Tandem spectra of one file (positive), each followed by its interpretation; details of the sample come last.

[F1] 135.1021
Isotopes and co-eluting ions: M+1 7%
strong (>30%): 71.587 73.065 [C4H9O+ (loss of C2H6O2)]
Which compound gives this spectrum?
Ion C6H15O3+, likely [M+H]+ of C6H14O3; structure open. A better scan would help confirm this. Confidence 0.76. Eluted at 7.9 min. CE 30.
Possible structures for C6H14O3 [M+H]+ (probability): 2-(2-Ethoxyethoxy)ethanol, CCOCCOCCO 0.28; something else 0.72

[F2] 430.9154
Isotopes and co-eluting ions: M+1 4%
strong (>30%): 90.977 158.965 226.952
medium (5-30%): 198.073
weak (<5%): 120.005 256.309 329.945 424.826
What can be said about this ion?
Likely salt cluster ion: C6H6O12Na7+. Confidence 0.84. Eluted at 7.9 min. CE 30.

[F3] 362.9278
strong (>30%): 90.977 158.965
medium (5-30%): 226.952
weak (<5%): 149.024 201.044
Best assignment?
Likely salt cluster ion: C5H5O10Na6+. Confidence 0.94. Eluted at 8.0 min. CE 30.

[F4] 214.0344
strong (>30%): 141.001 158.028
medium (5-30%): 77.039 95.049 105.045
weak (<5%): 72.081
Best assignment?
No confident formula. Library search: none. The spectrum may be mixed. Eluted at 8.0 min. CE 30.

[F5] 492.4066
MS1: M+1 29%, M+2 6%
strong (>30%): 102.128 [C6H16N+]
medium (5-30%): 85.101 [C6H13+]
Best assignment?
Best ion formula, uncertain: C30H54NO4+. Confidence 0.64. Eluted at 8.1 min. CE 30.

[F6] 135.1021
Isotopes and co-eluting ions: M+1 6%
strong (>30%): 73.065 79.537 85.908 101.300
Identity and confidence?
The ion is C6H15O3+. A better scan would help confirm this. Much of the strong signal is not assigned to this ion. Eluted at 8.1 min. CE 30.

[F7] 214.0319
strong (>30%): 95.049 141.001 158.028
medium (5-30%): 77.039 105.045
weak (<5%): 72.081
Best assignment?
No confident formula. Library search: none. The spectrum may be mixed. Eluted at 8.1 min. CE 30.

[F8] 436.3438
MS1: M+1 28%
strong (>30%): 149.024 [C8H5O3+]
medium (5-30%): 71.086 [C5H11+] 167.035 [C8H7O4+] 196.997
weak (<5%): 113.133 [C8H17+] 279.162
What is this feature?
Ion C26H46NO4+, likely [M+NH4]+ of C26H42O4; structure open. Likely class: Benzene and substituted derivatives. Confidence 0.93. Eluted at 8.2 min. CE 30.
Possible structures for C26H42O4 [M+NH4]+ (probability): Dinonyl phthalate, CCCCCCCCCOC(=O)c1ccccc1C(=O)OCCCCCCCCC 0.11; Octyl decyl phthalate, CCCCCCCCCCOC(=O)c1ccccc1C(=O)OCCCCCCCC 0.05; 1-O-heptyl 2-O-undecyl benzene-1,2-dicarboxylate, CCCCCCCCCCCOC(=O)c1ccccc1C(=O)OCCCCCCC 0.04; bis(2-ethylheptyl) benzene-1,2-dicarboxylate, CCCCCC(CC)COC(=O)c1ccccc1C(=O)OCC(CC)CCCCC 0.03; something else 0.77

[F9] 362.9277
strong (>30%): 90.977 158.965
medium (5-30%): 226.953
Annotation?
Reads as inorganic or metal-containing ion. Confidence 0.80. Eluted at 8.2 min. CE 30.

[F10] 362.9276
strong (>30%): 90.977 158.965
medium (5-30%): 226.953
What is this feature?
Reads as inorganic or metal-containing ion. Confidence 0.80. Eluted at 8.3 min. CE 30.

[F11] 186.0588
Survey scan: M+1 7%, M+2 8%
strong (>30%): 186.059 [C8H12NO2S+ (precursor)]
medium (5-30%): 106.065 [C7H8N+ (loss of CH4O2S)]
weak (<5%): 84.960 93.057 [C6H7N+•] 168.048 [C8H10NOS+ (loss of H2O)]
Which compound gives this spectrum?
Best ion formula, uncertain: C8H12NO2S+. This spectrum alone may not be enough to confirm it. Confidence 0.72. Eluted at 8.4 min. CE 30.

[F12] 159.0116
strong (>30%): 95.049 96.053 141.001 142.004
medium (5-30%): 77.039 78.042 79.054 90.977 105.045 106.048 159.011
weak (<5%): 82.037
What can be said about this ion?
The ion is C6H7O3S+. Much of the strong signal is not assigned to this ion. The spectrum may be mixed. Eluted at 8.5 min. CE 30.

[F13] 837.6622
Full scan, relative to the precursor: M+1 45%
strong (>30%): 837.661 [C51H90NaO7+ (precursor)]
weak (<5%): 93.069 [C7H9+] 93.077 198.073 304.183 [C22H24O+•] 416.967 441.284 [C22H42NaO7+]
Which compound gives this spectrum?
Likely Sitoindoside I, CCCCCCCCCCCCCCCC(=O)OCC1OC(OC2CCC3(C)C(=CCC4C3CCC3(C)C(C(C)CCC(CC)C(C)C)CCC43)C2)C(O)C(O)C1O or a close isomer (C51H90O7, [M+Na]+). Likely class: Steroids and steroid derivatives. Confidence 0.82. Eluted at 8.5 min. CE 30.
Possible structures for C51H90O7 [M+Na]+ (probability): Sitoindoside I, CCCCCCCCCCCCCCCC(=O)OCC1OC(OC2CCC3(C)C(=CCC4C3CCC3(C)C(C(C)CCC(CC)C(C)C)CCC43)C2)C(O)C(O)C1O 0.32; CCCCCCCCCCCCCCCC(=O)OC1C(OC2CCC3(C)C(=CCC4C3CCC3(C)C(C(C)CCC(CC)C(C)C)CCC43)C2)OC(CO)C(O)C1O 0.06; CCCCCCCCCCCCCCCC(=O)OC1C(CO)OC(OC2CCC3(C)C(=CCC4C3CCC3(C)C(C(C)CCC(CC)C(C)C)CCC43)C2)C(O)C1O 0.05; CCCCCCCCCCCCCCCC(=O)OC1C(O)C(CO)OC(OC2CCC3(C)C(=CCC4C3CCC3(C)C(C(C)CCC(CC)C(C)C)CCC43)C2)C1O 0.04; CCC(CCC(C)C1CCC2C3CC=C4CC(OC5OC(COC(=O)CCCCCCCCCCCCC(C)C)C(O)C(O)C5O)CCC4(C)C3CCC12C)C(C)C 0.04; something else 0.49

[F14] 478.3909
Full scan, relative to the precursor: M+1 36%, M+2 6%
strong (>30%): 88.112 [C5H14N+]
weak (<5%): 71.086
Which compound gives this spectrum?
Best ion formula, uncertain: C29H52NO4+. Confidence 0.81. Eluted at 8.5 min. CE 30.

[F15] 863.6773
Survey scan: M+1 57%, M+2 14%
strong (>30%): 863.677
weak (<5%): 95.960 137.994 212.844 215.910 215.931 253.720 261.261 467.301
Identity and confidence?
Best ion formula, uncertain: C53H92NaO7+. Another ion of the same compound would help confirm this. Eluted at 8.5 min. CE 30.

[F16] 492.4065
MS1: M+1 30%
strong (>30%): 102.128
medium (5-30%): 85.101 [C6H13+]
Annotation?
Best ion formula, uncertain: C30H54NO4+. Confidence 0.81. Eluted at 8.6 min. CE 30.

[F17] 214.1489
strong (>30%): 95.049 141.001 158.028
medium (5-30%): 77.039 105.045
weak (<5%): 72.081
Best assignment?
No confident formula. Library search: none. The spectrum may be mixed. Eluted at 8.6 min. CE 30.

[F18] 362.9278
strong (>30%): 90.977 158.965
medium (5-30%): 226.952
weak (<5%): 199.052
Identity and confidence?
Reads as inorganic or metal-containing ion. Confidence 0.80. Eluted at 8.8 min. CE 30.

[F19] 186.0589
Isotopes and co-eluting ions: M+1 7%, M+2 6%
strong (>30%): 186.059 [C8H12NO2S+ (precursor)]
medium (5-30%): 106.065 [C7H8N+ (loss of CH4O2S)]
weak (<5%): 84.960 93.058 [C6H7N+•] 168.048 [C8H10NOS+ (loss of H2O)]
Identity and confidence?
Best ion formula, uncertain: C8H12NO2S+. Confidence 0.62. Eluted at 8.8 min. CE 30.

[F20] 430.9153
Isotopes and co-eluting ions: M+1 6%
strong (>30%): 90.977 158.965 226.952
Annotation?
Likely salt cluster ion: C6H6O12Na7+. Confidence 0.84. Eluted at 8.8 min. CE 30.

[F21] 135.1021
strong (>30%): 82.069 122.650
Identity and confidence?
The ion is C6H15O3+. A better scan would help confirm this. Much of the strong signal is not assigned to this ion. Eluted at 8.9 min. CE 30.

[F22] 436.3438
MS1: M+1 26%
strong (>30%): 149.024 [C8H5O3+]
medium (5-30%): 71.086 [C5H11+] 167.034 [C8H7O4+]
weak (<5%): 113.133
Annotation?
Ion C26H46NO4+, likely [M+NH4]+ of C26H42O4; structure open. Likely class: Benzene and substituted derivatives. Confidence 0.93. Eluted at 8.9 min. CE 30.
Possible structures for C26H42O4 [M+NH4]+ (probability): Dinonyl phthalate, CCCCCCCCCOC(=O)c1ccccc1C(=O)OCCCCCCCCC 0.11; Octyl decyl phthalate, CCCCCCCCCCOC(=O)c1ccccc1C(=O)OCCCCCCCC 0.05; 1-O-heptyl 2-O-undecyl benzene-1,2-dicarboxylate, CCCCCCCCCCCOC(=O)c1ccccc1C(=O)OCCCCCCC 0.04; bis(2-ethylheptyl) benzene-1,2-dicarboxylate, CCCCCC(CC)COC(=O)c1ccccc1C(=O)OCC(CC)CCCCC 0.03; something else 0.77

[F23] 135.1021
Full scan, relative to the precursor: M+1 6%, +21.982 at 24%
strong (>30%): 73.065 [C4H9O+ (loss of C2H6O2)] 79.253 108.104
Which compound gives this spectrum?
Ion C6H15O3+, likely [M+H]+ of C6H14O3; structure open. Likely class: Organooxygen compounds. A better scan would help confirm this. Confidence 0.76. Eluted at 9.0 min. CE 30.
Possible structures for C6H14O3 [M+H]+ (probability): 2-(2-Ethoxyethoxy)ethanol, CCOCCOCCO 0.28; something else 0.72

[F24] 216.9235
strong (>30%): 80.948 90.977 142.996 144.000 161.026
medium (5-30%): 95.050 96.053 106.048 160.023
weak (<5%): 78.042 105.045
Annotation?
Likely salt cluster ion: C2O2ClF3Na3+. Confidence 0.97. The spectrum may be mixed. Eluted at 9.0 min. CE 30.

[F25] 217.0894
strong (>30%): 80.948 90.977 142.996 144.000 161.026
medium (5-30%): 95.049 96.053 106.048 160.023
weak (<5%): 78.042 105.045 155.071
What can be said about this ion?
Mass differences fit C4H8 to 161.026. Low-mass fragments fit 95.049 C6H7O+. No confident formula. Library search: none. Eluted at 9.0 min. CE 30.

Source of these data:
Organism: Homo sapiens
MS platform: Thermo Q Exactive Plus Orbitrap
Sample: material: jejunum lumen supernatant; method: CSH, positive mode; time: time point 7; factor: Time point 7
Data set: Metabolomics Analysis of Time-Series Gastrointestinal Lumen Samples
